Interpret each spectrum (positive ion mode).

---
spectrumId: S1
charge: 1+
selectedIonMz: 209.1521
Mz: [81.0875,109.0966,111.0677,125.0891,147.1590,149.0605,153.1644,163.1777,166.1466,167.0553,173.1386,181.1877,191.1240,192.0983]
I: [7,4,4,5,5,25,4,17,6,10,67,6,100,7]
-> The ion is C13H21O2+. This scan alone may not settle the call. Some main peaks are unassigned, so the spectrum may be mixed. RT = 27.1 min

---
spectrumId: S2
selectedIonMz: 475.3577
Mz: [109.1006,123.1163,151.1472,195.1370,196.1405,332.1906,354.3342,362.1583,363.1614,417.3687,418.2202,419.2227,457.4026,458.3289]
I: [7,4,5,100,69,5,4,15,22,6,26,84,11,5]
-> Fragments with one fitting formula: 151.1472 C11H19+, 109.1006 C8H13+. Formula: undetermined. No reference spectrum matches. RT = 27.2 min

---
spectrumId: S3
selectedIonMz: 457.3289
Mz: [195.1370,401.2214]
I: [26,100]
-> Best ion formula, uncertain: C29H45O4+. This scan alone may not settle the call. RT = 27.2 min

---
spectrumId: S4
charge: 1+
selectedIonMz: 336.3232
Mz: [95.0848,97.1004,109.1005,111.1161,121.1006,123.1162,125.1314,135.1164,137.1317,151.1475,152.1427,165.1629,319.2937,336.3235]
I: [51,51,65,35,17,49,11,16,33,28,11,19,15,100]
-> Tentatively the lipid FA 22:2 amide (C22H41NO, [M+H]+). Estimated probability 0.55. RT = 27.3 min.
Annotated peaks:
336.3235: C22H42NO+ (precursor)
165.1629: C12H21+
152.1427: C10H18N+
151.1475: C11H19+
137.1317: C10H17+
135.1164: C10H15+
125.1314: C9H17+
123.1162: C9H15+
121.1006: C9H13+
111.1161: C8H15+
109.1005: C8H13+
97.1004: C7H13+
95.0848: C7H11+

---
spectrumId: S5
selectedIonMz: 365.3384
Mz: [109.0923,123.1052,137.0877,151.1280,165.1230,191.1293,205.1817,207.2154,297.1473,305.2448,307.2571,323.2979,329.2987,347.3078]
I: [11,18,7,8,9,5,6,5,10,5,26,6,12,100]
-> The ion is C24H45O2+. This scan alone may not settle the call. Some main peaks are unassigned, so the spectrum may be mixed. RT = 27.4 min

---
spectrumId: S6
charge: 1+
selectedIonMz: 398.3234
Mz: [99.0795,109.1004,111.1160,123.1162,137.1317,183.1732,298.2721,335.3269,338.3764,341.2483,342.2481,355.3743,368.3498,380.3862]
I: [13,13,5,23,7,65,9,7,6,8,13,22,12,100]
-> Best ion formula, uncertain: C23H44NO4+. This scan alone may not settle the call. RT = 27.4 min

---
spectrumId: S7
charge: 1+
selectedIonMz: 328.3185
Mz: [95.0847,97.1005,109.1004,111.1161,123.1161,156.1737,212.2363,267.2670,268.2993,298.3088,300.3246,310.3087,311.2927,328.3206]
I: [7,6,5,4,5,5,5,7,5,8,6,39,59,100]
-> Tentatively NAE 18:0, CCCCCCCCCCCCCCCCCC(=O)NCCO or a related isomer (C20H41NO2, [M+H]+). Likely class: Organonitrogen compounds. Estimated probability 0.69. RT = 27.5 min.
Structure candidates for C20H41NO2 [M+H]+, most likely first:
NAE 18:0, CCCCCCCCCCCCCCCCCC(=O)NCCO (0.69)
none of these (0.31)
Annotated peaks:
328.3206: C20H42NO2+ (precursor)
311.2927: C20H39O2+ loss of NH3
310.3087: C20H40NO+ loss of H2O
300.3246: C19H42NO+ loss of CO
298.3088: C19H40NO+ loss of CH2O
268.2993: C18H38N+ loss of C2H4O2
267.2670: C18H35O+ loss of C2H7NO
212.2363: C14H30N+
156.1737: C10H22N+
123.1161: C9H15+
111.1161: C8H15+
109.1004: C8H13+
97.1005: C7H13+
95.0847: C7H11+

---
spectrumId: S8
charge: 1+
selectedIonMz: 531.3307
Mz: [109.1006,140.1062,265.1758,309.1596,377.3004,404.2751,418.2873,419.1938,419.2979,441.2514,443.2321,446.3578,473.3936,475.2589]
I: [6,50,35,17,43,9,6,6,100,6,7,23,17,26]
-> Fragments with one fitting formula: 140.1062 C8H14NO+, 109.1006 C8H13+. Formula: undetermined. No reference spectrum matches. RT = 27.5 min

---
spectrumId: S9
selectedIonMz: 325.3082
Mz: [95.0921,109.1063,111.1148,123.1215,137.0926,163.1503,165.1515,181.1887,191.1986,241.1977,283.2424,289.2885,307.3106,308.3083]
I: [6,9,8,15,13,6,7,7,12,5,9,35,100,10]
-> The ion is C21H41O2+. This scan alone may not settle the call. Some main peaks are unassigned, so the spectrum may be mixed. RT = 27.6 min

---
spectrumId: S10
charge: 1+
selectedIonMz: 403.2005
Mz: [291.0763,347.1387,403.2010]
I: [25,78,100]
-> Best ion formula, uncertain: C23H32O4P+. Estimated probability 0.67. RT = 27.6 min.
Structure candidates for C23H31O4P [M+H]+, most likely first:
Cc1cc2c(c(C(C)(C)C)c1)OP(=O)(O)Oc1c(cc(C)cc1C(C)(C)C)C2 (0.46)
none of these (0.54)
Annotated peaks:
403.2010: C23H32O4P+ (precursor)
347.1387: C19H24O4P+ loss of C4H8
291.0763: C15H16O4P+

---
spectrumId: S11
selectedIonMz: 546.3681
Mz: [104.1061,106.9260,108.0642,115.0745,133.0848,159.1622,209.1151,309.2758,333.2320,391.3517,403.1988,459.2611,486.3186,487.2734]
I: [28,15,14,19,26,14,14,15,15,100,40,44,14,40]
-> Fragments with one fitting formula: 115.0745 C6H11O2+, 108.0642 C3H10NO3+, 104.1061 C5H14NO+. Commonly read as 104.1061 (choline), though other structures fit. Formula: undetermined. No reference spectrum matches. RT = 27.7 min

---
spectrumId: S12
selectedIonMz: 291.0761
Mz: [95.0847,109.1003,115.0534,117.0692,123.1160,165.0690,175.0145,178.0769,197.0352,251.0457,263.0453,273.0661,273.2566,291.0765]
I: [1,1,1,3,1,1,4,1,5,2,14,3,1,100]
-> Losses from the precursor: H2O to 273.0661, C2H4 to 263.0453. Tentative formulas, best first: C15H16O4P+ (90% of fragment height); C16H16ClO3+ (90% of fragment height). If right, neutral C15H15O4P, [M+H]+. Assuming C15H16O4P+: fragments: 273.0661 C15H14O3P+, 263.0453 C13H12O4P+, 251.0457 C12H12O4P+, 197.0352 C9H10O3P+, 175.0145 C6H8O4P+, 165.0690 C13H9+, 117.0692 C9H9+, 115.0534 C9H7+, 95.0847 C7H11+. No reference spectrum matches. RT = 27.8 min

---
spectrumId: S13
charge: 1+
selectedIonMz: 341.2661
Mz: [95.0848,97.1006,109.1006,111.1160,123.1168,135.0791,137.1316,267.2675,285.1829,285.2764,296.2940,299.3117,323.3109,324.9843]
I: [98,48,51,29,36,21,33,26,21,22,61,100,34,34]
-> Best ion formula, uncertain: C20H37O4+. This scan alone may not settle the call. Estimated probability 0.80. RT = 27.8 min.
Annotated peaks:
285.2764: C18H37O2+ loss of C2O2
267.2675: C18H35O+ loss of C2H2O3
137.1316: C10H17+
135.0791: C9H11O+
123.1168: C9H15+
111.1160: C8H15+
109.1006: C8H13+
97.1006: C7H13+
95.0848: C7H11+

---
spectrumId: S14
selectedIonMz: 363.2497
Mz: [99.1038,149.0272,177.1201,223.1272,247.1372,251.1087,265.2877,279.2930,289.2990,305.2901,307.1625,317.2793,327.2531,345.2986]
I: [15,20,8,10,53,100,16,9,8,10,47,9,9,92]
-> The ion is C20H36NaO4+. This scan alone may not settle the call. RT = 27.9 min

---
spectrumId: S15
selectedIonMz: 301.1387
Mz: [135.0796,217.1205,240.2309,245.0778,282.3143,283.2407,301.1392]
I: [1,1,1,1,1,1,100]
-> The ion is C16H22NaO4+. RT = 27.9 min

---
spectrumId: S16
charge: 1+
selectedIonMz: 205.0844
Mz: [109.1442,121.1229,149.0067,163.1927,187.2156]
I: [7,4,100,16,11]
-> Best ion formula, uncertain: C12H13O3+. Some main peaks are unassigned, so the spectrum may be mixed. RT = 28.1 min

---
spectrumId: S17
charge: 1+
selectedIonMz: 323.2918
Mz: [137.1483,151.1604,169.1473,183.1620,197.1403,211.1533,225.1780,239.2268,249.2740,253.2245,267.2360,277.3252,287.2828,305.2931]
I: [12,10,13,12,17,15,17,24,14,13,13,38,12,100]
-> The ion is C21H39O2+. This scan alone may not settle the call. Some main peaks are unassigned, so the spectrum may be mixed. RT = 28.1 min

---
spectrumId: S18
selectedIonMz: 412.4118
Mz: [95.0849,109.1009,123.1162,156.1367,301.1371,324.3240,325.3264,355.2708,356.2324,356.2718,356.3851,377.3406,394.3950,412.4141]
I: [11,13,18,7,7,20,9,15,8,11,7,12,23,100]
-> Best ion formula, uncertain: C26H54NO2+. RT = 28.1 min

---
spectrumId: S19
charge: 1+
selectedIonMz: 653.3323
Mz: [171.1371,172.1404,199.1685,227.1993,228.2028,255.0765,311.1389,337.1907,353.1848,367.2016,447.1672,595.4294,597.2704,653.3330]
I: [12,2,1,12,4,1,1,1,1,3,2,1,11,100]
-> Losses from the precursor: C4H8 to 597.2704. Fragments with one fitting formula: 171.1371 C10H19O2+. Formula: undetermined. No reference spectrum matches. RT = 28.3 min

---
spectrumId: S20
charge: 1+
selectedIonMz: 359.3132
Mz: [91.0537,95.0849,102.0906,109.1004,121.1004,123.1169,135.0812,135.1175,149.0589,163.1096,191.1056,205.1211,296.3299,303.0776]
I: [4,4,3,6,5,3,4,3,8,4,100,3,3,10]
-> The ion is C21H43O4+. This scan alone may not settle the call. RT = 28.3 min

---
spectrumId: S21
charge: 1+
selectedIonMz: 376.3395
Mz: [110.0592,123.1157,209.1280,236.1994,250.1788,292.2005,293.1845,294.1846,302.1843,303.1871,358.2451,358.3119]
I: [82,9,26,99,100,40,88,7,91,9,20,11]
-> Best ion formula, uncertain: C21H46NO4+. This ion alone may not settle the call. RT = 28.3 min

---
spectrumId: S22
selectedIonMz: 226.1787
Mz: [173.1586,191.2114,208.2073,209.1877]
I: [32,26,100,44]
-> The ion is C13H24NO2+. This scan alone may not settle the call. Some main peaks are unassigned, so the spectrum may be mixed. RT = 28.5 min

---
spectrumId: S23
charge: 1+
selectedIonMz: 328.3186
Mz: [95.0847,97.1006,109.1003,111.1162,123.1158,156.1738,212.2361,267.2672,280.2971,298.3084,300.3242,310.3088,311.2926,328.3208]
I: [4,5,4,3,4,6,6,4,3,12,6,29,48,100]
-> Likely NAE 18:0, CCCCCCCCCCCCCCCCCC(=O)NCCO or a close isomer (C20H41NO2, [M+H]+). Estimated probability 0.88. RT = 28.5 min.
Structure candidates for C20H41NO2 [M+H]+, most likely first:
NAE 18:0, CCCCCCCCCCCCCCCCCC(=O)NCCO (0.36)
none of these (0.64)
Annotated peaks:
328.3208: C20H42NO2+ (precursor)
311.2926: C20H39O2+ loss of NH3
310.3088: C20H40NO+ loss of H2O
300.3242: C19H42NO+ loss of CO
298.3084: C19H40NO+ loss of CH2O
280.2971: C19H38N+ loss of CH4O2
267.2672: C18H35O+ loss of C2H7NO
212.2361: C14H30N+
156.1738: C10H22N+
123.1158: C9H15+
111.1162: C8H15+
109.1003: C8H13+
97.1006: C7H13+
95.0847: C7H11+

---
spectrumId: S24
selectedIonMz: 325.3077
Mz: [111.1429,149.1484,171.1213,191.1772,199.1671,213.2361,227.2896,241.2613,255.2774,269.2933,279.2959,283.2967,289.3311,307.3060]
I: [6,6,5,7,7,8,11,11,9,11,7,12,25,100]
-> The ion is C21H41O2+. This scan alone may not settle the call. Some main peaks are unassigned, so the spectrum may be mixed. RT = 28.6 min

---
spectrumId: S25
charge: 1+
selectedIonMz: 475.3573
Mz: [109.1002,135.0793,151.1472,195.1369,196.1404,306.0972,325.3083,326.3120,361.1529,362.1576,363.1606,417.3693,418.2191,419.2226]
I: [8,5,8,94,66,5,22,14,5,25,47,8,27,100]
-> Fragments with one fitting formula: 151.1472 C11H19+, 109.1002 C8H13+. Formula: undetermined. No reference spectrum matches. RT = 28.9 min

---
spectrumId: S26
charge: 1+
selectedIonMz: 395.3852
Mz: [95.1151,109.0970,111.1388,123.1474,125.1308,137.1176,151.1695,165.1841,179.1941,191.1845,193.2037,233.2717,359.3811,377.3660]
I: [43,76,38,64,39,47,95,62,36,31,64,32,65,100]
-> The ion is C26H51O2+. This scan alone may not settle the call. Some main peaks are unassigned, so the spectrum may be mixed. RT = 29.0 min

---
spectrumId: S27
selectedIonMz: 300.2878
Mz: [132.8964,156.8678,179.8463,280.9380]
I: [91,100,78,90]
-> The ion is C18H38NO2+. RT = 29.0 min

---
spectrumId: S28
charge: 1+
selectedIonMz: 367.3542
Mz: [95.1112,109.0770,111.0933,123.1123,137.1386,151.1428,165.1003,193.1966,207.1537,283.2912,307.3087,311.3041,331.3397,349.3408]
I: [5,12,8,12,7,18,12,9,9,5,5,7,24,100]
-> C24H47O2+; most likely C24H46O2 as [M+H]+. No structure assigned. RT = 29.1 min

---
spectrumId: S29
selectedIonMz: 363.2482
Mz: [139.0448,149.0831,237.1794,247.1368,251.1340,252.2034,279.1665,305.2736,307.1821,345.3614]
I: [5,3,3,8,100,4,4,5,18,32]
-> The ion is C20H36NaO4+. This scan alone may not settle the call. RT = 29.2 min

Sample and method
Species: Homo sapiens
Acquired on: LTQ Orbitrap Velos
Preparation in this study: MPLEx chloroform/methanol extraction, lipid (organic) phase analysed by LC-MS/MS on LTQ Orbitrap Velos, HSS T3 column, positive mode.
Sample metadata: treatment: mock infection; method: lipidomics, positive mode, HSS T3 column, LTQ Orbitrap Velos; material: primary human microvascular endothelial cells; time: 24 h; extract: MPLEx chloroform phase (lipids)
Data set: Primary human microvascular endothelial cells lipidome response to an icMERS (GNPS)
Keywords: omics, lipidomics, MERS-CoV
MassIVE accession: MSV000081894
